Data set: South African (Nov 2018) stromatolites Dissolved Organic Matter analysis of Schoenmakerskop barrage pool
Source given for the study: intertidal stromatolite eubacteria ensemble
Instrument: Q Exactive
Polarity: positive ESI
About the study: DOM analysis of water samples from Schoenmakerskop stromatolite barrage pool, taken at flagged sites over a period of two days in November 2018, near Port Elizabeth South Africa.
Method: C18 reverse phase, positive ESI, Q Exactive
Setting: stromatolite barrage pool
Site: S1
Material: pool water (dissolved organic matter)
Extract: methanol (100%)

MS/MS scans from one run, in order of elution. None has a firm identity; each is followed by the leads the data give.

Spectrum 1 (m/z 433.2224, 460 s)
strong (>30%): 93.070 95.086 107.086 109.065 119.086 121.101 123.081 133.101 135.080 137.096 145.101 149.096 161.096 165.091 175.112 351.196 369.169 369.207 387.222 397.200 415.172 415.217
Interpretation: Ion C24H33O7+, likely [M+H]+ of C24H32O7; structure open.
Annotated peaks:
93.070 C7H9+
95.086 C7H11+
107.086 C8H11+
109.065 C7H9O+
119.086 C9H11+
121.101 C9H13+
123.081 C8H11O+
133.101 C10H13+
135.080 C9H11O+
137.096 C9H13O+
145.101 C11H13+
149.096 C10H13O+
161.096 C11H13O+
165.091 C10H13O2+
175.112 C12H15O+
351.196 C23H27O3+ (loss of CH6O4)
369.169 C22H25O5+ (loss of C2H8O2)
369.207 C23H29O4+ (loss of CH2O2 + H2O)
397.200 C24H29O5+ (loss of 2 H2O)

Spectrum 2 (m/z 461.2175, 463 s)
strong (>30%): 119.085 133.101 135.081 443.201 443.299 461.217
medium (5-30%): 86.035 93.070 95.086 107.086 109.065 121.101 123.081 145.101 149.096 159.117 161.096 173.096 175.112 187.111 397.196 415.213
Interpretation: Ion C25H33O8+, likely [M+H]+ of C25H32O8; structure open.
Annotated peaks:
93.070 C7H9+
95.086 C7H11+
107.086 C8H11+
109.065 C7H9O+
119.085 C9H11+
121.101 C9H13+
123.081 C8H11O+
133.101 C10H13+
135.081 C9H11O+
145.101 C11H13+
149.096 C10H13O+
159.117 C12H15+
161.096 C11H13O+
173.096 C12H13O+
175.112 C12H15O+
187.111 C13H15O+
461.217 C25H33O8+ precursor

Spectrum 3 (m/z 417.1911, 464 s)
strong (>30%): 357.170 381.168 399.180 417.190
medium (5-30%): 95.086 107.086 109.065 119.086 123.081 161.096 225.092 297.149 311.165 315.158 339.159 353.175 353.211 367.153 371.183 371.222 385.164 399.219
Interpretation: Composition C23H29O7+; not identified further.
Annotated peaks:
95.086 C7H11+
107.086 C8H11+
109.065 C7H9O+
119.086 C9H11+
123.081 C8H11O+
161.096 C11H13O+
297.149 C19H21O3+
311.165 C20H23O3+
315.158 C19H23O4+
339.159 C21H23O4+ (loss of C2H6O3)
353.175 C22H25O4+ (loss of CH2O2 + H2O)
357.170 C21H25O5+ (loss of C2H4O2)
367.153 C22H23O5+ (loss of CH6O2)
385.164 C22H25O6+ (loss of CH4O)
399.180 C23H27O6+ (loss of H2O)
417.190 C23H29O7+ precursor

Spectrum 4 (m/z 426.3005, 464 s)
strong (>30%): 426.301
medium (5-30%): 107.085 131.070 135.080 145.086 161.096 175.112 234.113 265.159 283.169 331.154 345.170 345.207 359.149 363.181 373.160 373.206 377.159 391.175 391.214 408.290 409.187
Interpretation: Ion C27H40NO3+, likely [M+H]+ of C27H39NO3; structure open.
Annotated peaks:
107.085 C8H11+
131.070 C6H11O3+
135.080 C9H11O+
145.086 C7H13O3+
161.096 C11H13O+
175.112 C12H15O+
234.113 C13H16NO3+
265.159 C19H21O+
283.169 C19H23O2+
408.290 C27H38NO2+ (loss of H2O)
426.301 C27H40NO3+ precursor
Ranked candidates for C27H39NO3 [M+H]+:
CC1CCC2(NC1)OC1CC3C4CCC5=CC(=O)C=CC5(C)C4CC(O)C3(C)C1C2C (in silico) (13%)
Cc1ccc(O)cc1CCC1C(O)CCC2(C)C1CC1C2C(C)C23OC2CC(C)CN13 (4%)
other (83%)

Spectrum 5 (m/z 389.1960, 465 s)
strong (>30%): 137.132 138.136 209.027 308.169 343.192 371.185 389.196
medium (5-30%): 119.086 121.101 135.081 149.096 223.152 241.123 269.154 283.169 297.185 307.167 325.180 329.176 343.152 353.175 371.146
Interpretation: Ion C22H29O6+, likely [M+H]+ of C22H28O6; structure open.
Annotated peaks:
119.086 C9H11+
121.101 C9H13+
135.081 C9H11O+
137.132 C10H17+
149.096 C10H13O+
241.123 C16H17O2+
269.154 C18H21O2+
283.169 C19H23O2+
297.185 C20H25O2+ (loss of C2H4O4)
325.180 C21H25O3+ (loss of CH2O2 + H2O)
329.176 C20H25O4+ (loss of C2H4O2)
353.175 C22H25O4+ (loss of 2 H2O)
371.185 C22H27O5+ (loss of H2O)
389.196 C22H29O6+ precursor

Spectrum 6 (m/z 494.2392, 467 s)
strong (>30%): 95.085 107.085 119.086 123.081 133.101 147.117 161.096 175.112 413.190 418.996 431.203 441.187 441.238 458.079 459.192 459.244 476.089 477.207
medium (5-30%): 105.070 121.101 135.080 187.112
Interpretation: Best ion formula, uncertain: C25H36NO9+. The call may need more than this one scan.
Annotated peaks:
95.085 C7H11+
105.070 C8H9+
107.085 C8H11+
119.086 C9H11+
121.101 C9H13+
123.081 C8H11O+
133.101 C10H13+
135.080 C9H11O+
147.117 C11H15+
161.096 C11H13O+
175.112 C12H15O+
187.112 C13H15O+

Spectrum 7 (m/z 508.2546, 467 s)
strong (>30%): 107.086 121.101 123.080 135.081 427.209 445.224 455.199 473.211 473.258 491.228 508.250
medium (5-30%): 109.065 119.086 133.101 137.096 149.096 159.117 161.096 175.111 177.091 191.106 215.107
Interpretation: Ion C26H38NO9+, likely [M+NH4]+ of C26H34O9; structure open.
Annotated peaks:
107.086 C8H11+
109.065 C7H9O+
119.086 C9H11+
121.101 C9H13+
123.080 C8H11O+
133.101 C10H13+
135.081 C9H11O+
137.096 C9H13O+
149.096 C10H13O+
159.117 C12H15+
161.096 C11H13O+
175.111 C12H15O+
177.091 C11H13O2+
191.106 C12H15O2+
215.107 C14H15O2+
491.228 C26H35O9+ (loss of NH3)
508.250 C26H38NO9+ precursor

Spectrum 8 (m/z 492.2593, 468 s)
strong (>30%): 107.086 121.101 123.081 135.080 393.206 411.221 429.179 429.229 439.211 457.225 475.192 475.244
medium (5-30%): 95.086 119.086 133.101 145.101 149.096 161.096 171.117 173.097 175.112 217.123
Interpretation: Ion C26H38NO8+, likely [M+NH4]+ of C26H34O8; structure open.
Annotated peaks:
95.086 C7H11+
107.086 C8H11+
119.086 C9H11+
121.101 C9H13+
123.081 C8H11O+
133.101 C10H13+
135.080 C9H11O+
145.101 C11H13+
149.096 C10H13O+
161.096 C11H13O+
171.117 C13H15+
173.097 C12H13O+
175.112 C12H15O+
217.123 C14H17O2+
393.206 C25H29O4+ (loss of CH9NO4)
439.211 C26H31O6+ (loss of 2 H2O + NH3)

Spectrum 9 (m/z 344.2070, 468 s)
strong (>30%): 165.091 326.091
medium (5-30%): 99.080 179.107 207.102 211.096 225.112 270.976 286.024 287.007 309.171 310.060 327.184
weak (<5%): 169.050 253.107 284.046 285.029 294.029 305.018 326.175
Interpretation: Ion C17H30NO6+, likely [M+NH4]+ of C17H26O6; structure open. Some main peaks are unassigned, so the spectrum may be mixed.

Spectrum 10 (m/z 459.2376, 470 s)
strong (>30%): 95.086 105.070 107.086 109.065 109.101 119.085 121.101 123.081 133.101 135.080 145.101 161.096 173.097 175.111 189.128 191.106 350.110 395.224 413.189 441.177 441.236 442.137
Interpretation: Ion C26H35O7+, likely [M+H]+ of C26H34O7; structure open.
Annotated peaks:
95.086 C7H11+
105.070 C8H9+
107.086 C8H11+
109.065 C7H9O+
109.101 C8H13+
119.085 C9H11+
121.101 C9H13+
123.081 C8H11O+
133.101 C10H13+
135.080 C9H11O+
145.101 C11H13+
161.096 C11H13O+
173.097 C12H13O+
175.111 C12H15O+
189.128 C13H17O+
191.106 C12H15O2+

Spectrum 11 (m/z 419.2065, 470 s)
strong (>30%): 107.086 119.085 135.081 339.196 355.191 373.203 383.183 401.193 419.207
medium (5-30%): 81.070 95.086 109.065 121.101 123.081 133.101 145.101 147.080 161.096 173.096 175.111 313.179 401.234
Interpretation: Best ion formula, uncertain: C23H31O7+.
Annotated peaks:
81.070 C6H9+
95.086 C7H11+
107.086 C8H11+
109.065 C7H9O+
119.085 C9H11+
121.101 C9H13+
123.081 C8H11O+
133.101 C10H13+
135.081 C9H11O+
145.101 C11H13+
147.080 C10H11O+
161.096 C11H13O+
173.096 C12H13O+
175.111 C12H15O+
313.179 C20H25O3+
339.196 C22H27O3+ (loss of CH4O4)
355.191 C22H27O4+ (loss of CH2O2 + H2O)
419.207 C23H31O7+ precursor

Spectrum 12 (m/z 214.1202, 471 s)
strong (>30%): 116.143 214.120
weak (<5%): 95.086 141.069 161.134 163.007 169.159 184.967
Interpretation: Composition C12H17NNaO+; not identified further. Another ion of the same compound would help confirm this.

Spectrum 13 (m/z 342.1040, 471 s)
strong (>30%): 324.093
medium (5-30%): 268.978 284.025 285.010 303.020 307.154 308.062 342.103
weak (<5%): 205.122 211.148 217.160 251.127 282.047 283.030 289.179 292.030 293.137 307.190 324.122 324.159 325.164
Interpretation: Likely metal adduct ion.

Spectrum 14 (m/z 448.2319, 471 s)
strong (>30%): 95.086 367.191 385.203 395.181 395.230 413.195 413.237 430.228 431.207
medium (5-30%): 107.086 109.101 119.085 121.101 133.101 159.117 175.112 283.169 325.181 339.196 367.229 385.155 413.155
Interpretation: Best ion formula, uncertain: C24H34NO7+.
Annotated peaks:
95.086 C7H11+
107.086 C8H11+
109.101 C8H13+
119.085 C9H11+
121.101 C9H13+
133.101 C10H13+
159.117 C12H15+
175.112 C12H15O+
283.169 C19H23O2+
325.181 C21H25O3+
339.196 C22H27O3+
367.191 C23H27O4+ (loss of CH7NO3)
395.230 C21H33NO6+•
413.195 C24H29O6+ (loss of H2O + NH3)
431.207 C24H31O7+ (loss of NH3)

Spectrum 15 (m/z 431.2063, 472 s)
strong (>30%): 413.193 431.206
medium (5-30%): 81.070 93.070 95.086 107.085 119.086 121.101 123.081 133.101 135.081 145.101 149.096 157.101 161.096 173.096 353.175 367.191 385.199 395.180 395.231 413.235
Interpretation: Ion C24H31O7+, likely [M+H]+ of C24H30O7; structure open.
Annotated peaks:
81.070 C6H9+
93.070 C7H9+
95.086 C7H11+
107.085 C8H11+
119.086 C9H11+
121.101 C9H13+
123.081 C8H11O+
133.101 C10H13+
135.081 C9H11O+
145.101 C11H13+
149.096 C10H13O+
157.101 C12H13+
161.096 C11H13O+
173.096 C12H13O+
353.175 C22H25O4+ (loss of C2H6O3)
367.191 C23H27O4+ (loss of CH2O2 + H2O)
431.206 C24H31O7+ precursor

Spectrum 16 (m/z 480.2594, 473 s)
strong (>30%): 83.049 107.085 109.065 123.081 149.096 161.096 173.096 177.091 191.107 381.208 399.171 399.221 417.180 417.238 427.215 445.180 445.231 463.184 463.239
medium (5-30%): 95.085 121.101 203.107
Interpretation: Ion C25H38NO8+, likely [M+NH4]+ of C25H34O8; structure open.
Annotated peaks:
83.049 C5H7O+
95.085 C7H11+
107.085 C8H11+
109.065 C7H9O+
121.101 C9H13+
123.081 C8H11O+
149.096 C10H13O+
161.096 C11H13O+
173.096 C12H13O+
177.091 C11H13O2+
191.107 C12H15O2+
203.107 C13H15O2+

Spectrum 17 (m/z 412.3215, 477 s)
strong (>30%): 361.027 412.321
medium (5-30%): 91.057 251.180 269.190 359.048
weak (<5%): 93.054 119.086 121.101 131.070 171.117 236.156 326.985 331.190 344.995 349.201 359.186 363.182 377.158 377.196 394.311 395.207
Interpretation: Composition C27H42NO2+; not identified further.

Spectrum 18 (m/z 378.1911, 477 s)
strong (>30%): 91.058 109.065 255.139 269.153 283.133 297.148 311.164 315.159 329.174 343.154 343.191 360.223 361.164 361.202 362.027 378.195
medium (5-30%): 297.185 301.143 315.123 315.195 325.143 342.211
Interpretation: Losses from the precursor: NH3 to 361.164, H2O + NH3 to 343.154. Low-mass fragments fit 109.065 C7H9O+. No formula scored well. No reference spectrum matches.

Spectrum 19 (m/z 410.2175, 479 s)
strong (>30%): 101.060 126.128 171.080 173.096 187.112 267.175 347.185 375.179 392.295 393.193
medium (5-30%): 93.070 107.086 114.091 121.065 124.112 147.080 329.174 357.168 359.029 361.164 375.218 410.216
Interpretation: Composition C21H32NO7+; not identified further.
Annotated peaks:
93.070 C7H9+
101.060 C5H9O2+
107.086 C8H11+
121.065 C8H9O+
147.080 C10H11O+
171.080 C12H11O+
173.096 C12H13O+
187.112 C13H15O+
267.175 C19H23O+
329.174 C20H25O4+ (loss of CH7NO3)
347.185 C20H27O5+ (loss of CH5NO2)
357.168 C21H25O5+ (loss of 2 H2O + NH3)
361.164 C20H25O6+ (loss of CH7NO)
375.179 C21H27O6+ (loss of H2O + NH3)
410.216 C21H32NO7+ precursor

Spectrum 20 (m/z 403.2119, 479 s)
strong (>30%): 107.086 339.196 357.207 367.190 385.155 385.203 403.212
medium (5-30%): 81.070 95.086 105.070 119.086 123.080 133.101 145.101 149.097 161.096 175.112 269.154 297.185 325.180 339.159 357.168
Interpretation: Composition C23H31O6+; not identified further.
Annotated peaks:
81.070 C6H9+
95.086 C7H11+
105.070 C8H9+
107.086 C8H11+
119.086 C9H11+
123.080 C8H11O+
133.101 C10H13+
145.101 C11H13+
149.097 C10H13O+
161.096 C11H13O+
175.112 C12H15O+
269.154 C18H21O2+
297.185 C20H25O2+
325.180 C21H25O3+ (loss of C2H6O3)
339.159 C21H23O4+ (loss of C2H8O2)
339.196 C22H27O3+ (loss of CH2O2 + H2O)
357.207 C22H29O4+ (loss of CH2O2)
367.190 C23H27O4+ (loss of 2 H2O)
403.212 C23H31O6+ precursor

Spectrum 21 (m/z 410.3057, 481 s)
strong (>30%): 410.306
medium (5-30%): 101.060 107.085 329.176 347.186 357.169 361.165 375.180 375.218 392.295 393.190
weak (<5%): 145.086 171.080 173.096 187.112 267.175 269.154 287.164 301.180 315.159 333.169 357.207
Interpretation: Ion C27H40NO2+, likely [M+H]+ of C27H39NO2; structure open.

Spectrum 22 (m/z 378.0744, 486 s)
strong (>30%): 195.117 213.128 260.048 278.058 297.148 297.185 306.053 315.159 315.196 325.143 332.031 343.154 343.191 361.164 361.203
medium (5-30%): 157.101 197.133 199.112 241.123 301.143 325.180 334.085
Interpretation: Losses from the precursor: CO2 to 334.085, C2H6O to 332.031. Low-mass fragments fit 157.101 C12H13+. No formula scored well. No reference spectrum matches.
